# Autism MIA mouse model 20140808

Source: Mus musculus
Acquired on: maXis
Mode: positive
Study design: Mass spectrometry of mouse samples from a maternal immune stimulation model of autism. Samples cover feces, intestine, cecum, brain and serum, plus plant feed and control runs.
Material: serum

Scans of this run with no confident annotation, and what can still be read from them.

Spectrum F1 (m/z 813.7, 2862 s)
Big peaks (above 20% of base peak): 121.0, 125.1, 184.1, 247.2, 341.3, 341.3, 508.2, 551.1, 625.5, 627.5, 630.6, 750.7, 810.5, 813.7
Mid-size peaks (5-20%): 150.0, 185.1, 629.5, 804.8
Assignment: Ion formula probably C47H94N2O6P+.

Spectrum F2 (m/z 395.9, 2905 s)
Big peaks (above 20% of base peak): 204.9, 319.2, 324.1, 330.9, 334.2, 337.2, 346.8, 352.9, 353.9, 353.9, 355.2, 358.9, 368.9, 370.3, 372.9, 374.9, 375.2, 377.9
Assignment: Likely inorganic or metal-containing ion.

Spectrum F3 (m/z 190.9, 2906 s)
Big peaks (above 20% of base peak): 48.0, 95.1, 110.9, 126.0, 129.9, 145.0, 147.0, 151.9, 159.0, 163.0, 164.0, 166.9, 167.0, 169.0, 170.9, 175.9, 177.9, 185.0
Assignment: Likely inorganic or metal-containing ion.

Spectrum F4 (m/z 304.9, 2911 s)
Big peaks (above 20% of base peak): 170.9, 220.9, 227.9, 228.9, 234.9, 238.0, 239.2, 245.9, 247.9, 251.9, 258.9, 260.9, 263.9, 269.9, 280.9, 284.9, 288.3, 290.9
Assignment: Likely inorganic or metal-containing ion.

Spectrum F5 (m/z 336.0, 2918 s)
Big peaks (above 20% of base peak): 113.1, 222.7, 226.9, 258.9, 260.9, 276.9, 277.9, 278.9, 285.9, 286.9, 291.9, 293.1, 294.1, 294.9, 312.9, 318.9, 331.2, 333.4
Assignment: Likely inorganic or metal-containing ion.

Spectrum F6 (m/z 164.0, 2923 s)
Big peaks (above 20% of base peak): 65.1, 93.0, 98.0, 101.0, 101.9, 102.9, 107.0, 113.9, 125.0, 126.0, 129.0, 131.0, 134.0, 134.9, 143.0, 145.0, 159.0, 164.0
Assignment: Likely inorganic or metal-containing ion.

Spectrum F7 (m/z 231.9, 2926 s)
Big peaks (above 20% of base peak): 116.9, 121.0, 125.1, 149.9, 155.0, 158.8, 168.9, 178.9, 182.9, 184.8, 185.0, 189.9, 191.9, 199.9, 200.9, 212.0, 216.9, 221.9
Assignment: Likely inorganic or metal-containing ion.

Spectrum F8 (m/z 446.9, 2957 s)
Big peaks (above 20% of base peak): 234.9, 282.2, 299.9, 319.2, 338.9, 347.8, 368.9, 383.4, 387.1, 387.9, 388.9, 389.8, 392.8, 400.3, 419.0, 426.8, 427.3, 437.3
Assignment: Likely inorganic or metal-containing ion.

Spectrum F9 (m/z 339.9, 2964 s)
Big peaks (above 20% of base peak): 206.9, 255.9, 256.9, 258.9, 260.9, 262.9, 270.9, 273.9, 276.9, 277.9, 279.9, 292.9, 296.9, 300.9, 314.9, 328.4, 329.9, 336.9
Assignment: Likely inorganic or metal-containing ion.

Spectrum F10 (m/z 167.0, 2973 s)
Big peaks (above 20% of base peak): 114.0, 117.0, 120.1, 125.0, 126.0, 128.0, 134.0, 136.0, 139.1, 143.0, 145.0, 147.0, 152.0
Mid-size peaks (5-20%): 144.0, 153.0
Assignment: Likely inorganic or metal-containing ion.

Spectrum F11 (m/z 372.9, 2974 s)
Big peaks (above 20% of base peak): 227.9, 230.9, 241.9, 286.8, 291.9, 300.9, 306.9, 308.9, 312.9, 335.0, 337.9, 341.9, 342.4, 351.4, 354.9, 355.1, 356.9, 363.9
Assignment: Likely inorganic or metal-containing ion.

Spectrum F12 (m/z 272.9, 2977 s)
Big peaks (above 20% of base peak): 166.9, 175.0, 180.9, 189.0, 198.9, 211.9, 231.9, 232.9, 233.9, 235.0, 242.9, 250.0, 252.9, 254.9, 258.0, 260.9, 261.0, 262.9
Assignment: Likely inorganic or metal-containing ion.

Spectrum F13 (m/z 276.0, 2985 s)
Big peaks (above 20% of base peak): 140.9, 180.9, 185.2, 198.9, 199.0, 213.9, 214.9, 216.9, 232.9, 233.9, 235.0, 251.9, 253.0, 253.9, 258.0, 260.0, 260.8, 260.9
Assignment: Likely inorganic or metal-containing ion.

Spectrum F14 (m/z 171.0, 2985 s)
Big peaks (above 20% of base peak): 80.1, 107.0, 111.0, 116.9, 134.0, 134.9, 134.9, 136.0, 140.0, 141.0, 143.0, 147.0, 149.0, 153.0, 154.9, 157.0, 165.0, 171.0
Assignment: Likely inorganic or metal-containing ion.
